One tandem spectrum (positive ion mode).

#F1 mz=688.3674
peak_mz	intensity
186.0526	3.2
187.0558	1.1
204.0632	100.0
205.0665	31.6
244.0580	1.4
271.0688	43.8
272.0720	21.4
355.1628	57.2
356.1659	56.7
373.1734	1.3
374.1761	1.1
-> Best ion formula, uncertain: C32H59KNO12+. Another ion of the same compound would help confirm this. Elutes at 9.8 min.
Peak assignments: m/z 204.0632 C6H15KNO4+; m/z 271.0688 C11H13NO7+•; m/z 355.1628 C17H25NO7+•; m/z 356.1659 C24H22NO2+
